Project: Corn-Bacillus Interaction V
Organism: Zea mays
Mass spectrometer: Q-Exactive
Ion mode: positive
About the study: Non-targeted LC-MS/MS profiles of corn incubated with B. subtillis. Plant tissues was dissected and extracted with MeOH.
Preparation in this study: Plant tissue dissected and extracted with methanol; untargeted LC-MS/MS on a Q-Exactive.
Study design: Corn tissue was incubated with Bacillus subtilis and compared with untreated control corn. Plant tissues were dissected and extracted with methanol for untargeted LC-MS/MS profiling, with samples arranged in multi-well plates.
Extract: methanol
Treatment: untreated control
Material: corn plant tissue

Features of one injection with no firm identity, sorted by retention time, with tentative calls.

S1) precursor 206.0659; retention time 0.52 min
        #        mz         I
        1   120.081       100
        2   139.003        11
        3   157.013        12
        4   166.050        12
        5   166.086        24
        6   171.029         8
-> The ion is C7H12NO6+. Another ion of the same compound would help confirm this. Much of the strong signal is not assigned to this ion.

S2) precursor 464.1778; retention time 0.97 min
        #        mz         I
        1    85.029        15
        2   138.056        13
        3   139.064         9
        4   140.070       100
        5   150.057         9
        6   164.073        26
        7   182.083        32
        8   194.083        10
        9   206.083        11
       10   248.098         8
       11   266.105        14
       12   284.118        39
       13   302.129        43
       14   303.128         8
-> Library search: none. No formula scored well. Mass differences fit C12H20O10 to 140.070. Fragments with one fitting formula: 85.029 C4H5O2+.

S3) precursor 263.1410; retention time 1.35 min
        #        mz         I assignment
        1    81.071         5   C6H9+
        2    84.960         7
        3    86.097       100 C5H12N+
        4    98.976         4
        5   138.056         4
        6   150.060        19
        7   162.993         6
        8   166.050        36
        9   187.077         4
       10   222.902         6
       11   237.030         5
       12   240.913         7
       13   245.231         4
       14   263.142        13 C11H23N2O3S+ (precursor)
-> Ion C11H23N2O3S+, likely [M+H]+ of C11H22N2O3S; structure open. A better scan would help confirm this. (p = 0.75)
